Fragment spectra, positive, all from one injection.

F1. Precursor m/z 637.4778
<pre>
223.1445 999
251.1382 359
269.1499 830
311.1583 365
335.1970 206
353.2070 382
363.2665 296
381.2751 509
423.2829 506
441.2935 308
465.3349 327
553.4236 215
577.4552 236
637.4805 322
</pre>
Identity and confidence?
Tentative composition C39H66NaO5+. Retention 8.6 min.
Peak assignments: 269.1499 C16H22NaO2+ | 335.1970 C21H28NaO2+ | 353.2070 C21H30NaO3+ | 363.2665 C24H36NaO+ | 381.2751 C24H38NaO2+ | 465.3349 C29H46NaO3+ loss of C10H20O2 | 637.4805 C39H66NaO5+ (precursor)

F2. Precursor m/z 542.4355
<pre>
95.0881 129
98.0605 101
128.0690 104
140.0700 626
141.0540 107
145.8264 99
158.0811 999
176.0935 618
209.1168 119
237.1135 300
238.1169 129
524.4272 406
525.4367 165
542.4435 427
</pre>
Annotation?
Mass differences fit H2O to 524.4272. Low-mass fragments fit 158.0811 C7H12NO3+, 98.0605 C5H8NO+. No formula scored well. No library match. Retention 8.5 min.

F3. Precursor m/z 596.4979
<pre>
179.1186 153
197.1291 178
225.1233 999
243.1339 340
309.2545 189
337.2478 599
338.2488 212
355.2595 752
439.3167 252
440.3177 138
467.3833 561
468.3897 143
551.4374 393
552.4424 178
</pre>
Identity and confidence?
Candidate ion formulas, none certain: C34H66N3O5+ (score 0.08, explains 68%). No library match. Retention 8.5 min.

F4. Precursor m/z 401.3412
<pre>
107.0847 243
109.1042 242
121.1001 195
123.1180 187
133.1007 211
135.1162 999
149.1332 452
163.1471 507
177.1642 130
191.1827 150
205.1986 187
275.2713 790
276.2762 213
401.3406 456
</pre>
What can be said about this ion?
Low-mass fragments fit 135.1162 C10H15+, 133.1007 C10H13+, 107.0847 C8H11+. No formula scored well. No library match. Retention 8.6 min.

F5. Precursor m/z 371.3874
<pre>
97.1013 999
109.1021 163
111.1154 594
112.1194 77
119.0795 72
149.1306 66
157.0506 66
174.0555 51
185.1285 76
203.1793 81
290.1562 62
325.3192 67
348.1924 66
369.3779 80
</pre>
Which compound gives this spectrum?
Tentative composition C24H51O2+. A better scan would help confirm this. Estimated probability 0.70. Retention 8.6 min.
Peak assignments: 97.1013 C7H13+

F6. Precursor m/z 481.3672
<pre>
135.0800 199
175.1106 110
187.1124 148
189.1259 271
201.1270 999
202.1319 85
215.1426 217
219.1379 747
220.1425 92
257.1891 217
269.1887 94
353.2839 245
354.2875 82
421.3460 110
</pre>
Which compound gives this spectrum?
Tentative composition C32H49O3+. Estimated probability 0.82. Retention 8.5 min.
Peak assignments: 135.0800 C9H11O+ | 175.1106 C12H15O+ | 187.1124 C13H15O+ | 201.1270 C14H17O+ | 215.1426 C15H19O+ | 219.1379 C14H19O2+ | 257.1891 C18H25O+ | 269.1887 C19H25O+ | 353.2839 C25H37O+ loss of C7H12O2 | 421.3460 C30H45O+ loss of C2H4O2

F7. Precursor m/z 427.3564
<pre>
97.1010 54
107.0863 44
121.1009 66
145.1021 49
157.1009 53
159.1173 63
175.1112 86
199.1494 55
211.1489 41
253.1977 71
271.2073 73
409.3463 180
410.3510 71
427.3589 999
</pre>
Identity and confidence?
Likely formula C29H46O2 ([M+H]+, ion C29H47O2+). Class: Steroids and steroid derivatives. Estimated probability 0.78. Retention 8.5 min.
Peak assignments: 97.1010 C7H13+ | 107.0863 C8H11+ | 121.1009 C9H13+ | 157.1009 C12H13+ | 159.1173 C12H15+ | 175.1112 C12H15O+ | 211.1489 C16H19+ | 409.3463 C29H45O+ loss of H2O | 427.3589 C29H47O2+ (precursor)

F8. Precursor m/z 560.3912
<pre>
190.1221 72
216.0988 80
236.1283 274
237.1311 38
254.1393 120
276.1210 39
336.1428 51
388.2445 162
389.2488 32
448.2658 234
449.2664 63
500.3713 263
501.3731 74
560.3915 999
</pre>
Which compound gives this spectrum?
Likely formula C31H55NO6 ([M+Na]+, ion C31H55NNaO6+). Estimated probability 0.81. Retention 8.4 min.
Peak assignments: 190.1221 C12H16NO+ | 216.0988 C11H15NNaO2+ | 236.1283 C13H18NO3+ | 254.1393 C13H20NO4+ | 276.1210 C13H19NNaO4+ | 336.1428 C15H23NNaO6+ | 388.2445 C21H35NNaO4+ loss of C10H20O2 | 448.2658 C23H39NNaO6+ loss of C8H16 | 500.3713 C29H51NNaO4+ loss of C2H4O2 | 560.3915 C31H55NNaO6+ (precursor)

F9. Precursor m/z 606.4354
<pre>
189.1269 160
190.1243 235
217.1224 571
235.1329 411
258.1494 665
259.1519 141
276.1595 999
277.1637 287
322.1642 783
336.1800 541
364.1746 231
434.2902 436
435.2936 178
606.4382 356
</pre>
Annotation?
Tentative composition C35H60NO7+. A better scan would help confirm this. Estimated probability 0.78. Retention 8.5 min.
Peak assignments: 189.1269 C13H17O+ | 217.1224 C14H17O2+ | 235.1329 C14H19O3+ | 258.1494 C16H20NO2+ | 276.1595 C16H22NO3+ | 322.1642 C17H24NO5+ | 336.1800 C18H26NO5+ | 364.1746 C19H26NO6+ | 434.2902 C25H40NO5+ loss of C10H20O2 | 606.4382 C35H60NO7+ (precursor)

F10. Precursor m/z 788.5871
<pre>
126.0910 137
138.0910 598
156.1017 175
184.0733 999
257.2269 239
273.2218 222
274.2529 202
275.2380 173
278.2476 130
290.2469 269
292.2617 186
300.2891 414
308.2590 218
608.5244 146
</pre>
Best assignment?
Mass differences fit C6H12O6 to 608.5244. No formula scored well. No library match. Retention 8.4 min.

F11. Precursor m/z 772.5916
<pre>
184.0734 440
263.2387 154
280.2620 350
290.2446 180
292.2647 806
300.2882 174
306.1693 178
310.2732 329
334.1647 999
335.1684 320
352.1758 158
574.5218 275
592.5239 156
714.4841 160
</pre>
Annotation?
No formula scored well. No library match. Retention 8.7 min.

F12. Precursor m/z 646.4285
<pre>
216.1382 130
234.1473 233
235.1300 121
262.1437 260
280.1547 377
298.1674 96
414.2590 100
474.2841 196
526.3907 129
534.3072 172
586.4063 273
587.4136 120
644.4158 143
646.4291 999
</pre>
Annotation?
Likely formula C35H61NO8 ([M+Na]+, ion C35H61NNaO8+). A better scan would help confirm this. Estimated probability 0.71. Retention 8.4 min.
Peak assignments: 216.1382 C14H18NO+ | 234.1473 C12H21NNaO2+ | 235.1300 C12H20NaO3+ | 262.1437 C15H20NO3+ | 280.1547 C15H22NO4+ | 474.2841 C25H41NNaO6+ loss of C10H20O2 | 526.3907 C33H52NO4+ loss of C2H9NaO4 | 586.4063 C33H57NNaO6+ loss of C2H4O2 | 587.4136 C33H58NNaO6+• | 646.4291 C35H61NNaO8+ (precursor)

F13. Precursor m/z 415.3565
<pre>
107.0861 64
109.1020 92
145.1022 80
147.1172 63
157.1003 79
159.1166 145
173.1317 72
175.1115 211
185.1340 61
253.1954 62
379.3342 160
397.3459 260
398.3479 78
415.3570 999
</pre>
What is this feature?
Likely formula C28H46O2 ([M+H]+, ion C28H47O2+). Estimated probability 0.83. Retention 8.4 min.
Possible structures for C28H46O2 [M+H]+ (probability): CC(C)C(C)CCC(C)C1CCC2C3C(C=O)=C4CC(O)CCC4(C)C3CCC12C: 17% | 7-Ketocampesterol, CC(C)C(C)CCC(C)C1CCC2C3C(=O)C=C4CC(O)CCC4(C)C3CCC12C: 12% | CCC(CCCC1CCC2C3C(=O)C=C4CC(O)CCC4(C)C3CCC12C)C(C)C: 3% | other: 68%
Peak assignments: 107.0861 C8H11+ | 109.1020 C8H13+ | 147.1172 C11H15+ | 157.1003 C12H13+ | 159.1166 C12H15+ | 173.1317 C13H17+ | 175.1115 C12H15O+ | 379.3342 C28H43+ loss of 2 H2O | 397.3459 C28H45O+ loss of H2O | 415.3570 C28H47O2+ (precursor)

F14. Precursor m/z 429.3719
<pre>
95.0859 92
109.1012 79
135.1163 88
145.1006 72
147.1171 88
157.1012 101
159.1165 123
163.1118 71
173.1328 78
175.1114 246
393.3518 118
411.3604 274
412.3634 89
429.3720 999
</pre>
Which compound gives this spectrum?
[M+H]+ of C29H48O2; a weak lead is CCC(CCC(C)C1CCC2C3C(=O)C=C4CC(O)CCC4(C)C3CCC12C)C(C)C or something close to it. Estimated probability 0.51. Retention 8.6 min.
Possible structures for C29H48O2 [M+H]+ (probability): CCC(CCC(C)C1CCC2C3C(=O)C=C4CC(O)CCC4(C)C3CCC12C)C(C)C: 35% | CCC(CCC(C)C1CCC2C3C(C=O)=C4CC(O)CCC4(C)C3CCC12C)C(C)C: 7% | Stigmastane-3,6-dione, CCC(CCC(C)C1CCC2C3CC(=O)C4CC(=O)CCC4(C)C3CCC12C)C(C)C: 5% | other: 53%
Peak assignments: 95.0859 C7H11+ | 109.1012 C8H13+ | 135.1163 C10H15+ | 145.1006 C11H13+ | 147.1171 C11H15+ | 157.1012 C12H13+ | 159.1165 C12H15+ | 163.1118 C11H15O+ | 173.1328 C13H17+ | 175.1114 C12H15O+ | 393.3518 C29H45+ loss of 2 H2O | 411.3604 C29H47O+ loss of H2O | 429.3720 C29H49O2+ (precursor)

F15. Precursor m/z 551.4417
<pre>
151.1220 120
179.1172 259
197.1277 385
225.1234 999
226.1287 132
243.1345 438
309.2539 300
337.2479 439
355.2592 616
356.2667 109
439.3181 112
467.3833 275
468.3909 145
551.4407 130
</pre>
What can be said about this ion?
Tentative composition C32H59N2O5+. Estimated probability 0.76. Retention 8.5 min.
Peak assignments: 151.1220 C9H15N2+ | 179.1172 C10H15N2O+ | 197.1277 C10H17N2O2+ | 225.1234 C11H17N2O3+ | 243.1345 C11H19N2O4+ | 309.2539 C18H33N2O2+ | 337.2479 C19H33N2O3+ | 355.2592 C19H35N2O4+ loss of C13H24O | 439.3181 C24H43N2O5+ loss of C8H16 | 467.3833 C27H51N2O4+ loss of C5H8O | 551.4407 C32H59N2O5+ (precursor)

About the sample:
Organism or sample type: Atta texana
Instrument: maXis
This injection: material: fungus garden; method: C18 reversed phase LC, maXis Q-TOF, ESI positive; setting: fungus garden layer D; extract: dichloromethane-methanol (2:1)
Project: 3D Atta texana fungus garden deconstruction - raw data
Tags: Atta texana, Fungus-growing Atta texana
